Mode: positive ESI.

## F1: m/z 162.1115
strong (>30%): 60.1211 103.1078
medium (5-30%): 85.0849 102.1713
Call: Best ion formula, uncertain: C7H16NO3+. This scan alone may not settle the call. Some main peaks are unassigned, so the spectrum may be mixed. It comes off at 1.9 min.

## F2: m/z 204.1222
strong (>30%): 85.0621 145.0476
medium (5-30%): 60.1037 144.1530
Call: Composition C9H18NO4+; not identified further. This scan alone may not settle the call. Some main peaks are unassigned, so the spectrum may be mixed. It comes off at 2.0 min.

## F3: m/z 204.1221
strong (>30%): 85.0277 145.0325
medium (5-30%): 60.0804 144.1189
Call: Best ion formula, uncertain: C9H18NO4+. It comes off at 2.0 min.
Fragment ions: m/z 85.0277 C4H5O2+; m/z 60.0804 C3H10N+

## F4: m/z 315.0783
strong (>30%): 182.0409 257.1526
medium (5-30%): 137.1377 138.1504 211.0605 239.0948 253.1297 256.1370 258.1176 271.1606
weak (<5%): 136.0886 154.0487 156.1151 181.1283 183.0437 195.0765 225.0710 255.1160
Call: Best ion formula, uncertain: C10H16N2NaO8+. This scan alone may not settle the call. Some main peaks are unassigned, so the spectrum may be mixed. It comes off at 2.0 min.

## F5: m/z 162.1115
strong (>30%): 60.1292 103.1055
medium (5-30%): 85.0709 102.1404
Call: Best ion formula, uncertain: C7H16NO3+. This scan alone may not settle the call. Some main peaks are unassigned, so the spectrum may be mixed. It comes off at 2.0 min.

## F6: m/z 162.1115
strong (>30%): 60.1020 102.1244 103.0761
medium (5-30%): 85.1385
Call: Best ion formula, uncertain: C7H16NO3+. Some main peaks are unassigned, so the spectrum may be mixed. It comes off at 2.0 min.

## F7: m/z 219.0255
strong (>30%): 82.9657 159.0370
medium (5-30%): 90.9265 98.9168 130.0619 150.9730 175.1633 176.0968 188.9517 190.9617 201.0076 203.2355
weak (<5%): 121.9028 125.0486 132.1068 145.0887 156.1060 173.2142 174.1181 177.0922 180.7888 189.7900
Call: Likely inorganic or metal-containing ion. This scan alone may not settle the call. It comes off at 2.1 min.

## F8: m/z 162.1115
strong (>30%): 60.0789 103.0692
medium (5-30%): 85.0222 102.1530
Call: Best ion formula, uncertain: C7H16NO3+. This scan alone may not settle the call. Some main peaks are unassigned, so the spectrum may be mixed. It comes off at 2.1 min.

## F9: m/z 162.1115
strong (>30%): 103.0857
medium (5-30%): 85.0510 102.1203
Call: Best ion formula, uncertain: C7H16NO3+. This scan alone may not settle the call. Some main peaks are unassigned, so the spectrum may be mixed. It comes off at 2.2 min.

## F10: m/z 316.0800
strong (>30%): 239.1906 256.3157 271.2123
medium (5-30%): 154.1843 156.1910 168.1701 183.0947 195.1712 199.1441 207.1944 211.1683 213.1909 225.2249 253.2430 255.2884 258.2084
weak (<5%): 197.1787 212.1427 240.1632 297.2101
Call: Best ion formula, uncertain: C10H16N2NaO8+. What was isolated is the M+1 isotope of that ion. It comes off at 2.4 min.

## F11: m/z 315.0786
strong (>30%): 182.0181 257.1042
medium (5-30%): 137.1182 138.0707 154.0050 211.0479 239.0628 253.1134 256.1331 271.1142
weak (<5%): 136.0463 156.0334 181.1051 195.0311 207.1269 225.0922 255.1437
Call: Best ion formula, uncertain: C10H16N2NaO8+. This scan alone may not settle the call. Some main peaks are unassigned, so the spectrum may be mixed. It comes off at 2.9 min.

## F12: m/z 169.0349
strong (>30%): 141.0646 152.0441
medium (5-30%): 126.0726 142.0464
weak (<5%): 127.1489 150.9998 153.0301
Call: Composition C5H5N4O3+; not identified further. This scan alone may not settle the call. Some main peaks are unassigned, so the spectrum may be mixed. It comes off at 3.3 min.

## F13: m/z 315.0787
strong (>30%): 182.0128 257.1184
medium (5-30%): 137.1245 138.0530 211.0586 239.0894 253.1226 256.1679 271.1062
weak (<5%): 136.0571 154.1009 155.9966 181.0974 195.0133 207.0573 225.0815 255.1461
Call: Best ion formula, uncertain: C10H16N2NaO8+. This scan alone may not settle the call. Some main peaks are unassigned, so the spectrum may be mixed. It comes off at 3.6 min.

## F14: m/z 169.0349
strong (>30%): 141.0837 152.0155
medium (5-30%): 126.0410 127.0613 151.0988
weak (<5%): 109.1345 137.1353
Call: Best ion formula, uncertain: C5H5N4O3+. This scan alone may not settle the call. Some main peaks are unassigned, so the spectrum may be mixed. It comes off at 3.8 min.

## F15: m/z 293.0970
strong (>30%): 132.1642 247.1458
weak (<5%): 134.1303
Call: Best ion formula, uncertain: C10H17N2O8+. This ion alone may not settle the call. Some main peaks are unassigned, so the spectrum may be mixed. It comes off at 4.1 min.

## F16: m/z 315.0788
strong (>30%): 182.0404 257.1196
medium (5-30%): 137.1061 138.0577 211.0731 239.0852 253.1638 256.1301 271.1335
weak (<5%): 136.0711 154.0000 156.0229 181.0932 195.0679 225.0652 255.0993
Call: Composition C10H16N2NaO8+; not identified further. This scan alone may not settle the call. Some main peaks are unassigned, so the spectrum may be mixed. It comes off at 4.3 min.

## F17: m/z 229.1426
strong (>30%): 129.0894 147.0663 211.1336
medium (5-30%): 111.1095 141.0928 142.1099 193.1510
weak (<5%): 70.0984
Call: Best ion formula, uncertain: C12H21O4+. This scan alone may not settle the call. It comes off at 4.7 min.
Fragment ions: m/z 211.1336 C12H19O3+ (H2O lost); m/z 147.0663 C6H11O4+ (C6H10 lost); m/z 129.0894 C7H13O2+

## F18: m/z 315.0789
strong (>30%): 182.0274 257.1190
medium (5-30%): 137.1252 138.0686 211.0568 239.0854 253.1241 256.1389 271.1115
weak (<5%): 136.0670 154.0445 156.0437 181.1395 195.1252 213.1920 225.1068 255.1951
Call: Best ion formula, uncertain: C10H16N2NaO8+. This scan alone may not settle the call. Some main peaks are unassigned, so the spectrum may be mixed. It comes off at 4.7 min.

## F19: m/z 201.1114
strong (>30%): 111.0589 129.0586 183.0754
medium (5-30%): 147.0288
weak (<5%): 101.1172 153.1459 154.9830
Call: Best ion formula, uncertain: C10H17O4+. This scan alone may not settle the call. Some main peaks are unassigned, so the spectrum may be mixed. It comes off at 5.3 min.

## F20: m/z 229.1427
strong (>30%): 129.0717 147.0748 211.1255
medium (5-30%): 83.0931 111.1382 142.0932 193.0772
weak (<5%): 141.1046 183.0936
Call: Best ion formula, uncertain: C12H21O4+. This scan alone may not settle the call. Some main peaks are unassigned, so the spectrum may be mixed. It comes off at 5.4 min.

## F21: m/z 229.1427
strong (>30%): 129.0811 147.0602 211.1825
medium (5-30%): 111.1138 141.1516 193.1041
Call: Best ion formula, uncertain: C12H21O4+. This scan alone may not settle the call. Some main peaks are unassigned, so the spectrum may be mixed. It comes off at 6.5 min.

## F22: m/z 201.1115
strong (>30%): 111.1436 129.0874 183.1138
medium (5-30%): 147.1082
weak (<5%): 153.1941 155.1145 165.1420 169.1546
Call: Best ion formula, uncertain: C10H17O4+. This scan alone may not settle the call. Some main peaks are unassigned, so the spectrum may be mixed. It comes off at 6.5 min.

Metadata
Organism: Homo sapiens
Acquired on: LTQ Orbitrap Velos (Thermo Scientific)
Preparation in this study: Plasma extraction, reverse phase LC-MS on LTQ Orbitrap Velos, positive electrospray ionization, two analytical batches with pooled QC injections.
Material: maternal plasma
Project: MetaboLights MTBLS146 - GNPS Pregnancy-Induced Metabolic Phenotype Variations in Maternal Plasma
